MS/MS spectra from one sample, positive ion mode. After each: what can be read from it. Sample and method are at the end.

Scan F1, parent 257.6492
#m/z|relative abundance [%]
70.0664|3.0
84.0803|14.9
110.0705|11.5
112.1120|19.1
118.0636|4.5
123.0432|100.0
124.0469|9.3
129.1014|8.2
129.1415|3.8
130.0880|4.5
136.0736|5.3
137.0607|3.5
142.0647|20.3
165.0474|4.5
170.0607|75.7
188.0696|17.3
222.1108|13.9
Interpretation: No confident formula. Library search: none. It comes off at 1.5 min.

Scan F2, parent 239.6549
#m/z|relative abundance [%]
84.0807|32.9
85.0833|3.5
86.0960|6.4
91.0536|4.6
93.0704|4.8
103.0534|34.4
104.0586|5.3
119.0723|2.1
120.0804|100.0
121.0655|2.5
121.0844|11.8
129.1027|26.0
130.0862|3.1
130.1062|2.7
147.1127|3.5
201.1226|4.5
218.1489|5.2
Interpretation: No confident formula. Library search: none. It comes off at 1.7 min.

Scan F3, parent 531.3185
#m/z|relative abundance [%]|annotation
112.1115|2.2|
123.0436|3.4|
129.1382|1.2|
165.0543|4.6|C9H9O3+
222.1123|96.8|C12H16NO3+
223.1154|13.6|
224.1178|1.2|
293.1859|100.0|
294.1893|18.8|
295.1920|1.7|
513.3078|1.5|
531.3184|41.6|C28H43N4O6+ (precursor)
Interpretation: Likely Kukoamine A, O=C(CCc1ccc(O)c(O)c1)NCCCNCCCCNCCCNC(=O)CCc1ccc(O)c(O)c1 (C28H42N4O6, [M+H]+). Likely class: Phenols. (p = 0.80). It comes off at 1.5 min.
Chance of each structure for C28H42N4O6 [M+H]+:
  Kukoamine A, O=C(CCc1ccc(O)c(O)c1)NCCCNCCCCNCCCNC(=O)CCc1ccc(O)c(O)c1 (0.80)
  Kukoamine B, NCCCN(CCCCNCCCNC(=O)CCc1ccc(O)c(O)c1)C(=O)CCc1ccc(O)c(O)c1 (0.14)
  other (0.06)

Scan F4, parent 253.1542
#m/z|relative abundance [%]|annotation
72.0802|3.7|
84.0802|5.6|C5H10N+
110.0703|6.4|
120.0810|8.2|
123.0431|100.0|C7H7O2+
124.0460|6.0|
129.1005|7.0|
135.0429|9.4|C8H7O2+
136.0599|4.0|
137.0552|5.3|
145.0253|4.0|
163.0382|19.6|
165.0542|14.0|C9H9O3+ loss of C4H12N2
236.1295|14.7|C13H18NO3+ loss of NH3
Interpretation: Likely N-(4-aminobutyl)-3-(3,4-dihydroxyphenyl)propanimidic acid, NCCCCNC(=O)CCc1ccc(O)c(O)c1 (C13H20N2O3, [M+H]+). Likely class: Phenols. (p = 0.71). It comes off at 0.5 min.
Chance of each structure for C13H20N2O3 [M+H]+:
  N-(4-aminobutyl)-3-(3,4-dihydroxyphenyl)propanimidic acid, NCCCCNC(=O)CCc1ccc(O)c(O)c1 (0.71)
  other (0.29)

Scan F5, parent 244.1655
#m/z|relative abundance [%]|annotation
84.0802|72.5|C5H10N+
86.0957|26.2|C5H12N+
127.0884|6.2|
129.1016|100.0|
130.0877|7.5|
130.1024|13.3|
186.1266|7.2|
215.0407|5.5|
Interpretation: Ion C11H22N3O3+, likely [M+H]+ of C11H21N3O3; structure open. Likely class: Carboxylic acids and derivatives. (p = 0.80). It comes off at 1.2 min.
Chance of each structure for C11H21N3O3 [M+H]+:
  prolyllysine, NCCCCC(NC(=O)C1CCCN1)C(=O)O (0.16)
  other (0.84)

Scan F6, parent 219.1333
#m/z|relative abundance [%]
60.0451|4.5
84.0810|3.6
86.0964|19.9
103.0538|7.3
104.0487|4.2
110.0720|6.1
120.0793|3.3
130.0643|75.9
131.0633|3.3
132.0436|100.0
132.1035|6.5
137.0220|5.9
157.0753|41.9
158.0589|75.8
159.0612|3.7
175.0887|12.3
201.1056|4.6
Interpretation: Ion formula C9H19N2O4+; adduct and structure open. It comes off at 0.5 min.

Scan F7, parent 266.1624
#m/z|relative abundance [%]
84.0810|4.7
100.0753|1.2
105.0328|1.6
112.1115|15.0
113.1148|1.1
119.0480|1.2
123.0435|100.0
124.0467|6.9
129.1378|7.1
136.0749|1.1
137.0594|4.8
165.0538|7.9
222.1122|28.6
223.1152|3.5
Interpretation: Small ions: 129.1378 C7H17N2+, 112.1115 C7H14N+. Formula candidates: C12H20N5O2+ 0.09. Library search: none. It comes off at 1.4 min.

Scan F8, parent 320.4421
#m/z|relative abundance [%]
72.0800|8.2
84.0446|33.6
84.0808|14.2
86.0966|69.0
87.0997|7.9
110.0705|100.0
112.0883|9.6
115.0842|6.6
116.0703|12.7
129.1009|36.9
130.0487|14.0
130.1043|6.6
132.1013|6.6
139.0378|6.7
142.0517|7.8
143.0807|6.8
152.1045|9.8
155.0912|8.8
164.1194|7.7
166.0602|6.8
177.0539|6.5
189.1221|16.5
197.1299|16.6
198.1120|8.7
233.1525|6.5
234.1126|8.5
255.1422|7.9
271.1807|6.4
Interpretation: Small ions: 116.0703 C5H10NO2+, 86.0966 C5H12N+, 84.0808 C5H10N+, 84.0446 C4H6NO+, 72.0800 C4H10N+. Possible markers: 86.0966 (leucine or isoleucine immonium), 84.0446 (glutamate or glutamine fragment). No confident formula. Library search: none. It comes off at 0.7 min.

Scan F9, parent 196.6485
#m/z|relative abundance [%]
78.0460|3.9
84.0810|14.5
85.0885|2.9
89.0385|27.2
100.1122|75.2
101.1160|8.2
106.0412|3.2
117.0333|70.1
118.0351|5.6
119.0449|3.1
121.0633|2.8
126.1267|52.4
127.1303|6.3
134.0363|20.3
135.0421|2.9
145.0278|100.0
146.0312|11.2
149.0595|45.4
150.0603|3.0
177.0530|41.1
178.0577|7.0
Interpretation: No confident formula. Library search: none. It comes off at 1.1 min.

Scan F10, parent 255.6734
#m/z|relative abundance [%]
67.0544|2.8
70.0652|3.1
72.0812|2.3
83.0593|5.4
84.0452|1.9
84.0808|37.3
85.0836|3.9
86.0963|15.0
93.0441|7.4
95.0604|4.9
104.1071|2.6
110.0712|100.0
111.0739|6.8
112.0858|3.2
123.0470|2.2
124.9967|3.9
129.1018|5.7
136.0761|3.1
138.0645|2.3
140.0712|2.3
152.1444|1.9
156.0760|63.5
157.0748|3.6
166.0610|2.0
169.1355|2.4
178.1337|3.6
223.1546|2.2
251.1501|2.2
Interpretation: No confident formula. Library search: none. It comes off at 0.6 min.

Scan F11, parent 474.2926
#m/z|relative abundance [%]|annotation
84.0820|2.2|
85.0294|5.6|C4H5O2+
86.0984|4.4|
88.0399|3.7|
107.0482|6.7|C7H7O+
121.0634|6.3|C8H9O+
129.0543|8.2|C6H9O3+
129.1013|4.7|
133.0604|3.8|
135.0442|28.2|C8H7O2+
138.0931|2.6|
147.0643|4.6|C6H11O4+
153.0232|2.2|
153.0539|39.4|C8H9O3+
163.0379|3.9|
171.1142|3.3|
180.1020|21.7|C10H14NO2+
187.1439|5.4|C9H19N2O2+
195.0113|100.0|
196.0130|11.6|
197.0108|5.4|
197.0932|2.3|
215.1051|2.9|
228.1329|3.0|
240.0304|2.4|
298.1760|2.4|
339.0827|3.8|
471.2744|2.8|
Interpretation: Ion C21H40N5O7+, likely [M+H]+ of C21H39N5O7; structure open. This scan alone may not settle the call. (p = 0.91). It comes off at 1.2 min.

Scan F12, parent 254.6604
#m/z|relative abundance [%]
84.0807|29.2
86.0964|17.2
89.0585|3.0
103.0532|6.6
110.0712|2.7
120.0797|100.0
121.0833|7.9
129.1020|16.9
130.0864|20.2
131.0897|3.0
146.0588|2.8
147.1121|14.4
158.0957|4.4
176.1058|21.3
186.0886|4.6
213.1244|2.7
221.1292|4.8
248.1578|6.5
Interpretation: No confident formula. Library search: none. It comes off at 1.1 min.

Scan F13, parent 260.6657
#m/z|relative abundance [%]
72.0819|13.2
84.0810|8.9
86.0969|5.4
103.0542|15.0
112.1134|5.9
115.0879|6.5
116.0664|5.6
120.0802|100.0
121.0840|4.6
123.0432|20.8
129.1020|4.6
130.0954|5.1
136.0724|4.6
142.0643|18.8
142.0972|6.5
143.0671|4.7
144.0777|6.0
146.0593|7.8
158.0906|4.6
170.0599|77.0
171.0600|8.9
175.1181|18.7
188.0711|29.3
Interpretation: No confident formula. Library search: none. It comes off at 1.5 min.

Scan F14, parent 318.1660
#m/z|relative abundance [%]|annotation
70.0652|6.4|C4H8N+
72.0833|6.9|
84.0440|12.8|C4H6NO+
84.0803|9.8|C5H10N+
86.0957|10.8|C5H12N+
93.0449|7.5|C5H5N2+
95.0586|7.0|C5H7N2+
110.0709|100.0|C5H8N3+
112.0880|13.3|
115.0865|8.8|C5H11N2O+
116.0696|9.3|C5H10NO2+
120.0795|6.6|
129.1015|37.5|
140.0790|8.9|
141.0660|7.7|C6H9N2O2+
143.1162|6.6|C7H15N2O+
152.1065|7.0|C9H14NO+
155.0925|11.7|
166.0604|8.7|C7H8N3O2+
166.0870|7.5|C9H12NO2+
177.0522|11.1|C10H9O3+
181.0619|7.9|
220.1098|7.3|
237.1359|6.6|
251.1557|6.7|
254.1617|7.5|
258.1595|15.7|
271.1776|6.6|
Interpretation: Ion C13H24N3O6+, likely [M+H]+ of C13H23N3O6; structure open. This scan alone may not settle the call. (p = 0.79). It comes off at 0.8 min.
Chance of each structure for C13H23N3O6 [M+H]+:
  gamma-Glu-Leu-Gly, CC(C)CC(NC(=O)CCC(N)C(=O)O)C(=O)NCC(=O)O (0.28)
  Glu-Ile-Gly, CCC(C)C(NC(=O)C(N)CCC(=O)O)C(=O)NCC(=O)O (0.03)
  other (0.69)

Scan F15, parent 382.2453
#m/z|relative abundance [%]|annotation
70.0662|4.7|C4H8N+
86.0956|11.8|C5H12N+
110.0706|39.7|C5H8N3+
111.0757|7.9|
120.0812|16.9|
129.1042|9.5|
132.1030|5.7|C6H14NO2+
136.0728|53.0|
156.0759|51.7|C6H10N3O2+
157.0798|4.8|
162.0776|19.6|C7H8N5+
169.0874|6.2|
184.0909|5.2|
188.0571|16.4|
189.1243|5.1|C8H17N2O3+
192.0511|13.1|C7H6N5O2+
195.0105|6.3|
202.1097|9.3|
206.0709|9.8|C13H8N3+
220.1184|54.2|C10H14N5O+
221.1255|8.6|
222.1114|6.0|C12H16NO3+
234.0621|11.4|
252.0718|100.0|
253.0775|8.3|
269.1605|7.2|C12H21N4O3+
Interpretation: Ion formula C18H32N5O4+; adduct and structure open. Likely class: Polypeptides. (p = 1.00). It comes off at 0.7 min.

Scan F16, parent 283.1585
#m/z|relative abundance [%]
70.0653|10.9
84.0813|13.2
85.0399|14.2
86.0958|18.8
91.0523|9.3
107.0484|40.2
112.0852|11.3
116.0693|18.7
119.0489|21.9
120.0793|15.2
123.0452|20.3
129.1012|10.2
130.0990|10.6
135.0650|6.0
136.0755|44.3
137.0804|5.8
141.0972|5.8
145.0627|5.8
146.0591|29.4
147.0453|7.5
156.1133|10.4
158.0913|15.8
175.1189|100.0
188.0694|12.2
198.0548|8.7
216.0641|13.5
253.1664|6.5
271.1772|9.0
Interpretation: Small ions: 116.0693 C5H10NO2+, 86.0958 C5H12N+, 85.0399 C3H5N2O+, 84.0813 C5H10N+, 70.0653 C4H8N+. Possible markers: 86.0958 (leucine or isoleucine immonium). No confident formula. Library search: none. It comes off at 1.1 min.

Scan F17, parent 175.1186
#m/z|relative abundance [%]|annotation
60.0570|3.2|
70.0658|100.0|C4H8N+
71.0687|6.2|
84.0803|15.5|C5H10N+ loss of CH5N3O2
95.0497|5.0|
112.0425|3.5|
116.0706|17.1|C5H10NO2+ loss of CH5N3
130.0965|32.7|C5H12N3O+ loss of CH3NO
130.1215|3.5|
158.0923|7.6|C6H12N3O2+ loss of NH3
175.1168|6.7|C6H15N4O2+ (precursor)
Interpretation: Likely Arginine, NC(N)=NCCCC(N)C(=O)O (C6H14N4O2, [M+H]+). Likely class: Carboxylic acids and derivatives. (p = 0.84). It comes off at 0.2 min.
Chance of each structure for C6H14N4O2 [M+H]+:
  Arginine, NC(N)=NCCCC(N)C(=O)O (0.84)
  other (0.16)

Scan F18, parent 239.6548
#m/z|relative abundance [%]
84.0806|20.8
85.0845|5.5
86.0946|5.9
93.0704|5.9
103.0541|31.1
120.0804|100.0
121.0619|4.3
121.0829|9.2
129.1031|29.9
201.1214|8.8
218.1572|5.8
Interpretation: No confident formula. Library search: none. It comes off at 1.7 min.

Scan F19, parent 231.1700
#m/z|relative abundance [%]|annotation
70.0652|19.3|C4H8N+
72.0809|100.0|C4H10N+
84.0818|24.8|C5H10N+
86.0963|43.5|C5H12N+
87.1032|4.2|
91.0538|9.7|C7H7+
116.0701|61.1|C5H10NO2+
117.0592|2.9|
119.0491|27.8|C8H7O+
129.0693|3.2|
129.1021|19.0|
132.1021|16.2|C6H14NO2+ loss of C5H9NO
142.0844|3.7|
147.0438|76.6|
152.1417|5.1|C10H18N+ loss of CH5NO3
Interpretation: Ion C11H23N2O3+, likely [M+H]+ of C11H22N2O3; structure open. Likely class: Carboxylic acids and derivatives. This scan alone may not settle the call. (p = 0.89). It comes off at 1.1 min.
Chance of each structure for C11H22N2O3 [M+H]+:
  Valylleucine, CC(C)CC(NC(=O)C(N)C(C)C)C(=O)O (0.10)
  ValylIsoleucine, CCC(C)C(NC(=O)C(N)C(C)C)C(=O)O (0.09)
  other (0.81)

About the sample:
Species: Solanum tuberosum
Instrument: maXis
Preparation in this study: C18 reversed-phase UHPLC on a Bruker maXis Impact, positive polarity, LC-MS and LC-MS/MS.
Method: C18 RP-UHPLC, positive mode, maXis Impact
Dataset: Food potato 2018
Keywords: Food, potato
